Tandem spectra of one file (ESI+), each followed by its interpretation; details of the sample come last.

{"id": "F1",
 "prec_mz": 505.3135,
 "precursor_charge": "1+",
 "ms2": {"69.070": [71, "C5H9+"],"81.070": [111, "C6H9+"],"83.086": [94, "C6H11+"],"89.060": 58,"95.086": [93, "C7H11+"],"97.101": [90, "C7H13+"],"211.094": [734, "C9H16NaO4+"],"317.208": [546, "C18H30NaO3+ (loss of C9H16O4)"],"469.353": 55,"505.311": [1000, "C27H46NaO7+ (precursor)"]}}
ID: Ion C27H46NaO7+, likely [M+Na]+ of C27H46O7; structure open. Estimated probability 0.76. RT 278 s.

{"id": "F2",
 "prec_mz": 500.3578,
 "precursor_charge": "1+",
 "ms2": {"81.070": [305, "C6H9+"],"83.086": [284, "C6H11+"],"95.085": [254, "C7H11+"],"97.101": [692, "C7H13+"],"99.080": [267, "C6H11O+"],"107.086": [266, "C8H11+"],"125.096": [837, "C8H13O+"],"189.112": [1000, "C9H17O4+"],"277.216": [776, "C18H29O2+"],"295.226": [294, "C18H31O3+"]}}
ID: Ion C27H50NO7+, likely [M+NH4]+ of C27H46O7; structure open. Estimated probability 0.75. RT 279 s.

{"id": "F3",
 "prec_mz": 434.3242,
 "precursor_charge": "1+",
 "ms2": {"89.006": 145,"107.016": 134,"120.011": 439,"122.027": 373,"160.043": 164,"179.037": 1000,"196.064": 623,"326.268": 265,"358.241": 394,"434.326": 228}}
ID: Ion formula probably C24H45NNaO4+. This scan alone may not settle the call. Some main peaks are unassigned, so the spectrum may be mixed. RT 279 s.

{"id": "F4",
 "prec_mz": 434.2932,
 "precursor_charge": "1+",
 "ms2": {"89.006": [149, "C3H5OS+"],"120.011": [451, "C3H6NO2S+"],"122.027": [374, "C3H8NO2S+"],"132.048": [125, "C5H10NOS+"],"160.043": [196, "C6H10NO2S+"],"178.053": [155, "C6H12NO3S+"],"179.037": [1000, "C6H11O4S+"],"196.064": [666, "C6H14NO4S+"],"326.269": [275, "C19H36NO3+ (loss of C3H8O2S)"],"358.241": [436, "C19H36NO3S+ (loss of C3H8O2)"]}}
ID: [M+H]+ of C22H43NO5S; a weak lead is CCCCCCCCCCCCCCCC(=O)NC(CSCC(O)CO)C(=O)O or something close to it. Estimated probability 0.51. RT 279 s.
Candidates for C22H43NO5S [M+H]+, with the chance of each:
CCCCCCCCCCCCCCCC(=O)NC(CSCC(O)CO)C(=O)O (0.51)
CCCCCCCCCCCCCCCC(=O)NC(CSC(CO)CO)C(=O)O (0.09)
other (0.40)

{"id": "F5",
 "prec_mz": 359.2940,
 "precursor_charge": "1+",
 "ms2": {"81.070": [235, "C6H9+"],"95.085": [275, "C7H11+"],"107.086": [111, "C8H11+"],"109.101": [172, "C8H13+"],"121.101": [212, "C9H13+"],"135.117": [245, "C10H15+"],"149.133": [240, "C11H17+"],"163.148": [132, "C12H19+ (loss of C12H20O2)"],"319.224": 1000,"359.294": [207, "C24H39O2+ (precursor)"]}}
ID: Ion formula C24H39O2+; adduct and structure open. Class: Steroids and steroid derivatives. Estimated probability 1.00. RT 280 s.
Candidates, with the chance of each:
Lithocholic acid, CC(CCC(=O)O)C1CCC2C3CCC4CC(O)CCC4(C)C3CCC12C as [M+H-H2O]+ (0.11)
CC(CCC(=O)O)C1CCC2C3CCC4CCCC(O)C4(C)C3CCC12C as [M+H-H2O]+ (0.10)
CC(CCC(=O)O)C1CCC2C3CCC4(O)CCCCC4(C)C3CCC12C as [M+H-H2O]+ (0.07)
CC(CCC(=O)O)C1CCC2C3CCC4CC(O)CCC4C3CCCC12C as [M+H-H2O]+ (0.07)
5beta-Chol-2-en-24-oic Acid, CC(CCC(=O)O)C1CCC2C3CCC4CC=CCC4(C)C3CCC12C as [M+H]+ (0.07)
other (0.58)

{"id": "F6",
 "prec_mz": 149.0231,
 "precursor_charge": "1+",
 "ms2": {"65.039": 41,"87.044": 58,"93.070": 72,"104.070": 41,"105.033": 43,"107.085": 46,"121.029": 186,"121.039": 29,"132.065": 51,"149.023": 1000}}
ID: Ion formula probably C8H5O3+. RT 280 s.

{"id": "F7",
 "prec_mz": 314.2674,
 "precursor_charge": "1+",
 "ms2": {"69.070": [490, "C5H9+"],"81.070": [552, "C6H9+"],"93.070": [324, "C7H9+"],"95.086": [438, "C7H11+"],"121.101": [467, "C9H13+ (loss of C9H23NO3)"],"139.112": [537, "C9H15O+ (loss of C9H21NO2)"],"185.096": 1000,"186.100": 356,"187.112": 295,"279.231": [598, "C18H31O2+ (loss of H2O + NH3)"]}}
ID: Ion C18H36NO3+, likely [M+NH4]+ of C18H32O3; structure open. Estimated probability 0.82. RT 280 s.

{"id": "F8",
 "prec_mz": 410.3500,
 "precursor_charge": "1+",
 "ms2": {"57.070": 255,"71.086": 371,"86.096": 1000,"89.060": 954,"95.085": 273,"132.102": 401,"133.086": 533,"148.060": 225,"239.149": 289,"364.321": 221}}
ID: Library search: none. No formula scored well. Fragments with one fitting formula: 95.085 C7H11+, 89.060 C4H9O2+, 86.096 C5H12N+, 71.086 C5H11+, 57.070 C4H9+. RT 281 s.

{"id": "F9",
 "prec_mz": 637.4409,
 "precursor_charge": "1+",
 "ms2": {"111.044": 25,"151.112": 38,"203.143": 24,"209.117": [124, "C12H17O3+"],"231.138": 37,"249.148": [59, "C15H21O3+"],"267.159": [168, "C15H23O4+"],"285.169": [41, "C15H25O5+"],"341.206": [1000, "C17H29N2O5+"],"342.210": 94}}
ID: Ion formula probably C35H61N2O8+. Estimated probability 0.81. RT 282 s.

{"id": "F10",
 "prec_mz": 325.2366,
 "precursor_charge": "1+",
 "ms2": {"71.086": [112, "C5H11+"],"81.070": [52, "C6H9+"],"97.101": [78, "C7H13+"],"99.080": [78, "C6H11O+"],"107.085": [50, "C8H11+"],"125.096": [100, "C8H13O+"],"275.200": [58, "C18H27O2+ (loss of CH6O2)"],"293.211": [1000, "C18H29O3+ (loss of CH4O)"],"294.214": 89,"307.226": [61, "C19H31O3+ (loss of H2O)"]}}
ID: A weak lead: FA 18:3;O2 methyl ester, C19H32O4, [M+H]+. Estimated probability 0.66. RT 282 s.

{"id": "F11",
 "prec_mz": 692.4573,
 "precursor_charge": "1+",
 "ms2": {"57.070": [135, "C4H9+"],"71.086": [279, "C5H11+"],"85.101": [176, "C6H13+"],"87.044": [459, "C4H7O2+"],"89.060": [203, "C4H9O2+"],"103.039": [1000, "C4H7O3+"],"131.070": [131, "C6H11O3+"],"133.086": [147, "C6H13O3+"],"247.206": [149, "C17H27O+"],"291.231": [182, "C19H31O2+"]}}
ID: [M+NH4]+ of C35H62O12; a weak lead is CCCCCCCCCc1ccc(OCCOCCOCCOCCOCCOCCOCCOCCOCCOCC(=O)O)cc1 or something close to it. Estimated probability 0.53. RT 283 s.
Candidates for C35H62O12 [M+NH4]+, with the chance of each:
CCCCCCCCCc1ccc(OCCOCCOCCOCCOCCOCCOCCOCCOCCOCC(=O)O)cc1 (0.42)
CCC(C)CCC(CC)c1ccc(OCCOCCOCCOCCOCCOCCOCCOCCOCCOCC(=O)O)cc1 (0.06)
other (0.52)

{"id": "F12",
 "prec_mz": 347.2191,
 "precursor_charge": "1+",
 "ms2": {"57.070": [137, "C4H9+"],"67.055": [124, "C5H7+"],"69.070": [129, "C5H9+"],"81.070": [219, "C6H9+"],"83.086": [110, "C6H11+"],"95.085": [166, "C7H11+"],"97.101": [102, "C7H13+"],"109.101": [150, "C8H13+"],"125.096": [107, "C8H13O+"],"347.219": [1000, "C19H32NaO4+ (precursor)"]}}
ID: Ion formula probably C19H32NaO4+. Estimated probability 0.54. RT 284 s.

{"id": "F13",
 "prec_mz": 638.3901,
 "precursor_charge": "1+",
 "ms2": {"111.044": [81, "C6H7O2+"],"151.112": [114, "C10H15O+"],"203.143": [81, "C14H19O+"],"209.117": [411, "C12H17O3+"],"231.138": [120, "C15H19O2+"],"249.148": [198, "C15H21O3+"],"267.159": [644, "C15H23O4+"],"285.169": [193, "C15H25O5+"],"341.206": 1000,"342.210": 352}}
ID: Ion formula probably C34H56NO10+. This ion alone may not settle the call. Estimated probability 0.77. RT 284 s.

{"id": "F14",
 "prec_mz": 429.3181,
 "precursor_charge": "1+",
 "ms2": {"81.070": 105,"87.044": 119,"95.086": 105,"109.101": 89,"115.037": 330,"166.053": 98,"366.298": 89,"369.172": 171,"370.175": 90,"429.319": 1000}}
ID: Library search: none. No formula scored well. Fragments with one fitting formula: 109.101 C8H13+, 95.086 C7H11+, 87.044 C4H7O2+, 81.070 C6H9+. RT 284 s.

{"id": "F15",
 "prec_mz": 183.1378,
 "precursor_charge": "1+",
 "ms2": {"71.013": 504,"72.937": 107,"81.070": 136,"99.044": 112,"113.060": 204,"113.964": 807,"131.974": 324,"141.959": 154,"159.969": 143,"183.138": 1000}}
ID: Ion C11H19O2+, likely [M+H]+ of C11H18O2; structure open. RT 285 s.

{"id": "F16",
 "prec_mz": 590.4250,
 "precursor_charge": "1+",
 "ms2": {"57.070": [176, "C4H9+"],"71.086": [396, "C5H11+"],"85.101": [224, "C6H13+"],"89.060": 1000,"121.065": [234, "C8H9O+"],"133.086": 648,"165.091": [165, "C10H13O2+"],"177.112": 173,"247.206": [216, "C17H27O+"],"291.231": [324, "C19H31O2+"]}}
ID: [M+NH4]+ of C31H56O9; a weak lead is CCCCCCCCCc1ccc(OCCOCCOCCOCCOCCOCCOCCOCCO)cc1 or something close to it. Class: Phenol ethers. Estimated probability 0.52. RT 285 s.
Candidates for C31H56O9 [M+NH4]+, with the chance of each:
CCCCCCCCCc1ccc(OCCOCCOCCOCCOCCOCCOCCOCCO)cc1 (0.30)
CCCCCCC(C)(C)c1ccc(OCCOCCOCCOCCOCCOCCOCCOCCO)cc1 (0.20)
other (0.50)

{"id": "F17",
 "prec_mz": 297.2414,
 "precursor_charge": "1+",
 "ms2": {"67.055": [418, "C5H7+"],"69.070": [812, "C5H9+"],"81.070": [570, "C6H9+"],"83.086": [435, "C6H11+"],"93.070": [434, "C7H9+"],"95.086": [643, "C7H11+"],"121.101": [422, "C9H13+ (loss of C9H20O3)"],"135.117": [497, "C10H15+ (loss of C8H18O3)"],"153.127": [1000, "C10H17O+ (loss of C8H16O2)"],"279.231": [758, "C18H31O2+ (loss of H2O)"]}}
ID: Likely the lipid FA 18:2;O (C18H32O3, [M+H]+). Estimated probability 0.89. RT 285 s.

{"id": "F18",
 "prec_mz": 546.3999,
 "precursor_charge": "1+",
 "ms2": {"57.070": [209, "C4H9+"],"71.086": [436, "C5H11+"],"85.101": [270, "C6H13+"],"89.060": 1000,"121.065": [325, "C8H9O+"],"133.086": 703,"165.091": [215, "C10H13O2+"],"177.112": 192,"247.205": [227, "C17H27O+"],"291.231": [323, "C19H31O2+"]}}
ID: [M+NH4]+ of C29H52O8; a weak lead is CCCCCCCCCc1ccc(OCCOCCOCCOCCOCCOCCOCCO)cc1 or something close to it. Estimated probability 0.52. RT 285 s.
Candidates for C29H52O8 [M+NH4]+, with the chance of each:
CCCCCCCCCc1ccc(OCCOCCOCCOCCOCCOCCOCCO)cc1 (0.21)
CCCCCCC(C)(C)c1ccc(OCCOCCOCCOCCOCCOCCOCCO)cc1 (0.18)
other (0.61)

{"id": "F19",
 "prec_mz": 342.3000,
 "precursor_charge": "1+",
 "ms2": {"81.034": [341, "C5H5O+"],"81.070": [186, "C6H9+"],"87.044": [286, "C4H7O2+"],"95.086": [220, "C7H11+"],"125.096": [1000, "C8H13O+"],"139.112": [224, "C9H15O+"],"179.107": [529, "C11H15O2+ (loss of C9H25NO)"],"211.133": 368,"275.200": 169,"279.231": [379, "C18H31O2+ (loss of C2H9NO)"]}}
ID: Ion C20H40NO3+, likely [M+NH4]+ of C20H36O3; structure open. Estimated probability 0.82. RT 286 s.

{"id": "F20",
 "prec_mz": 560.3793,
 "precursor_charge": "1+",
 "ms2": {"71.086": [262, "C5H11+"],"85.101": [155, "C6H13+"],"87.044": [583, "C4H7O2+"],"89.060": [156, "C4H9O2+"],"103.039": [1000, "C4H7O3+"],"121.065": [198, "C8H9O+"],"131.070": [327, "C6H11O3+"],"165.091": [129, "C10H13O2+"],"175.097": [148, "C8H15O4+"],"291.231": [192, "C19H31O2+"]}}
ID: [M+NH4]+ of C29H50O9; a weak lead is CCCCCCCCCc1ccc(OCCOCCOCCOCCOCCOCCOCC(=O)O)cc1 or something close to it. Estimated probability 0.52. RT 286 s.
Candidates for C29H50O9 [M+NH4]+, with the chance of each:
CCCCCCCCCc1ccc(OCCOCCOCCOCCOCCOCCOCC(=O)O)cc1 (0.36)
CCC(C)CCC(CC)c1ccc(OCCOCCOCCOCCOCCOCCOCC(=O)O)cc1 (0.08)
other (0.56)

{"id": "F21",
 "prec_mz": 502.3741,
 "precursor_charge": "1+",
 "ms2": {"71.086": [420, "C5H11+"],"85.101": [272, "C6H13+"],"89.060": 1000,"121.065": [438, "C8H9O+"],"133.086": 607,"165.091": [342, "C10H13O2+"],"177.112": 172,"247.205": [226, "C17H27O+"],"291.231": 267,"359.206": [347, "C18H31O7+ (loss of C9H21N)"]}}
ID: [M+NH4]+ of C27H48O7; a weak lead is CCCCCCCCCc1ccc(OCCOCCOCCOCCOCCOCCO)cc1 or something close to it. Estimated probability 0.51. RT 286 s.
Candidates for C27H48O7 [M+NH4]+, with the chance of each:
CCCCCCC(C)(C)c1ccc(OCCOCCOCCOCCOCCOCCO)cc1 (0.21)
CCCCCCCCCc1ccc(OCCOCCOCCOCCOCCOCCO)cc1 (0.14)
other (0.65)

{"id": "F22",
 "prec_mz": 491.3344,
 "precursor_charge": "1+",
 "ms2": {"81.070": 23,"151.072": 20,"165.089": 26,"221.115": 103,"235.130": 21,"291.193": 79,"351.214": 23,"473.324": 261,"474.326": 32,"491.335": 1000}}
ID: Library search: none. Candidate ion formulas, none certain: C27H48NaO6+, score 0.64. Top candidate: [M+Na]+ of C27H48O6. Assuming C27H48NaO6+: fragment formulas: 473.324 C27H46NaO5+, 351.214 C18H32NaO5+, 291.193 C16H28NaO3+, 235.130 C12H20NaO3+, 221.115 C11H18NaO3+, 165.089 C8H14NaO2+, 151.072 C7H12NaO2+, 81.070 C6H9+. Mass differences fit H2O to 473.324. RT 287 s.

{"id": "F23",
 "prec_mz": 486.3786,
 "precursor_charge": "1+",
 "ms2": {"57.070": [234, "C4H9+"],"67.055": [234, "C5H7+"],"81.070": [339, "C6H9+"],"83.086": [253, "C6H11+"],"97.101": [543, "C7H13+"],"125.096": [539, "C8H13O+"],"189.112": [331, "C9H17O4+"],"415.321": [461, "C27H43O3+ (loss of H9NO3)"],"433.331": [1000, "C27H45O4+ (loss of 2 H2O + NH3)"],"451.342": [971, "C27H47O5+ (loss of H2O + NH3)"]}}
ID: Ion C27H52NO6+, likely [M+NH4]+ of C27H48O6; structure open. This scan alone may not settle the call. Estimated probability 0.84. RT 287 s.

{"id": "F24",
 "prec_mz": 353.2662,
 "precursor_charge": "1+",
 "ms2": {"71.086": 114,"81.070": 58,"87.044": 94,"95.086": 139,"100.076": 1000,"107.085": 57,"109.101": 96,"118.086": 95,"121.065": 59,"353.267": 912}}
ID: Ion formula probably C21H37O4+. This scan alone may not settle the call. RT 287 s.

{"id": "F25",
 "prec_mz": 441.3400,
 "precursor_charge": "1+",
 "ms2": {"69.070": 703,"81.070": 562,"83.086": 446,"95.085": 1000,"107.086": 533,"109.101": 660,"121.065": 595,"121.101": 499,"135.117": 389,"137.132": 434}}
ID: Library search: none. Candidate ion formulas, none certain: C26H49O3S+, score 0.11. Fragments with one fitting formula: 137.132 C10H17+, 135.117 C10H15+, 121.101 C9H13+, 109.101 C8H13+, 107.086 C8H11+, 95.085 C7H11+, 83.086 C6H11+, 81.070 C6H9+, 69.070 C5H9+. RT 288 s.

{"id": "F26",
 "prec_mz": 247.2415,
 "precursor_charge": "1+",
 "ms2": {"81.070": [271, "C6H9+ (loss of C12H22)"],"93.070": [259, "C7H9+ (loss of C11H22)"],"95.086": [352, "C7H11+ (loss of C11H20)"],"107.086": [237, "C8H11+ (loss of C10H20)"],"109.101": [202, "C8H13+ (loss of C10H18)"],"121.101": [420, "C9H13+ (loss of C9H18)"],"124.087": 839,"135.117": [458, "C10H15+ (loss of C8H16)"],"149.132": [305, "C11H17+ (loss of C7H14)"],"247.242": [1000, "C18H31+ (precursor)"]}}
ID: Ion formula C18H31+; adduct and structure open. Estimated probability 1.00. RT 289 s.

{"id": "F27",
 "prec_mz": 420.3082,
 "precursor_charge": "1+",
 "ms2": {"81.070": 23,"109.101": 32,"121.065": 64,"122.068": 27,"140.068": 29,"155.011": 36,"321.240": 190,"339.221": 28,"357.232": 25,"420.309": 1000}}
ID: Ion formula probably C25H42NO4+. This scan alone may not settle the call. RT 289 s.

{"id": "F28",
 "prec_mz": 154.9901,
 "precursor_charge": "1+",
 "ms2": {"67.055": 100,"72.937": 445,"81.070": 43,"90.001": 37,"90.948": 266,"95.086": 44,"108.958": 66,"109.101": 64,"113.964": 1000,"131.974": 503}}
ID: Reads as inorganic or metal-containing ion. Estimated probability 0.80. RT 290 s.

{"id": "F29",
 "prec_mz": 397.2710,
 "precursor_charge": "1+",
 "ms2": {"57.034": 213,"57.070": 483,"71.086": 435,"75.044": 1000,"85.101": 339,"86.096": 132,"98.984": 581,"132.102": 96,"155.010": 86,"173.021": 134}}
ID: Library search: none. No formula scored well. Fragments with one fitting formula: 86.096 C5H12N+, 85.101 C6H13+, 75.044 C3H7O2+, 71.086 C5H11+, 57.070 C4H9+, 57.034 C3H5O+. RT 292 s.

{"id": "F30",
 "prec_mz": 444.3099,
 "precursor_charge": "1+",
 "ms2": {"73.029": [178, "C3H5O2+"],"81.070": [114, "C6H9+"],"89.060": 103,"95.085": [163, "C7H11+"],"109.101": [129, "C8H13+"],"120.081": [116, "C8H10N+"],"123.044": [92, "C7H7O2+"],"136.076": [1000, "C8H10NO+"],"165.055": [711, "C9H9O3+"],"182.081": [993, "C9H12NO3+"]}}
ID: A weak lead: FA 18:2 amide of tyrosine, C27H41NO4, [M+H]+. Estimated probability 0.58. RT 292 s.

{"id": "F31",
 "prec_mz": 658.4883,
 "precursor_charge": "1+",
 "ms2": {"67.055": [739, "C5H7+"],"81.070": [730, "C6H9+"],"83.086": [514, "C6H11+"],"93.070": [521, "C7H9+"],"95.086": [630, "C7H11+"],"97.101": [656, "C7H13+"],"109.101": [621, "C8H13+"],"125.096": [705, "C8H13O+"],"189.112": [644, "C9H17O4+"],"277.216": [1000, "C18H29O2+"]}}
ID: Ion C36H68NO9+, likely [M+NH4]+ of C36H64O9; structure open. This ion alone may not settle the call. Estimated probability 0.72. RT 292 s.

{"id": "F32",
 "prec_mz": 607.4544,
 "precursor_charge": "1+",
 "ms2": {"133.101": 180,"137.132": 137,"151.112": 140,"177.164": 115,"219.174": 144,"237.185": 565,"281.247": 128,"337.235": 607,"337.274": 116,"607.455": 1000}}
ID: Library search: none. Candidate ion formulas, none certain: C36H63O7+, score 0.63. Top candidate: [M+H]+ of C36H62O7. Assuming C36H63O7+: peaks explained: 337.274 C21H37O3+, 337.235 C20H33O4+, 281.247 C18H33O2+, 237.185 C15H25O2+, 219.174 C15H23O+, 177.164 C13H21+, 151.112 C10H15O+, 137.132 C10H17+, 133.101 C10H13+. RT 293 s.

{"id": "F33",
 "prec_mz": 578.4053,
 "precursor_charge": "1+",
 "ms2": {"133.101": [137, "C10H13+"],"151.112": [329, "C10H15O+"],"167.107": [165, "C10H15O2+"],"175.112": [157, "C12H15O+"],"179.107": [833, "C11H15O2+"],"211.133": [186, "C12H19O3+"],"225.149": [204, "C13H21O3+"],"251.164": [1000, "C15H23O3+"],"269.174": [244, "C15H25O4+"],"325.237": [190, "C19H33O4+"]}}
ID: Ion formula probably C33H56NO7+. Estimated probability 0.83. RT 293 s.

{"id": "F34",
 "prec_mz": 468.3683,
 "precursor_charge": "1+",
 "ms2": {"81.070": [71, "C6H9+"],"89.060": 230,"95.086": [79, "C7H11+"],"109.101": [94, "C8H13+"],"133.086": 112,"170.118": [85, "C9H16NO2+"],"296.258": [72, "C18H34NO2+ (loss of C9H16O3)"],"343.222": 70,"450.359": [165, "C27H48NO4+ (loss of H2O)"],"468.369": [1000, "C27H50NO5+ (precursor)"]}}
ID: Ion formula probably C27H50NO5+. This scan alone may not settle the call. Estimated probability 0.68. RT 294 s.

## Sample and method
Source given for the study: environmental samples
Acquired on: Q Exactive
Preparation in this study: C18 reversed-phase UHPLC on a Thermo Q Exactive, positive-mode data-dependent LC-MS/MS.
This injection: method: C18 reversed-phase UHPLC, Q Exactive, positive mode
Title: EMP 500 Metabolomics
Tags: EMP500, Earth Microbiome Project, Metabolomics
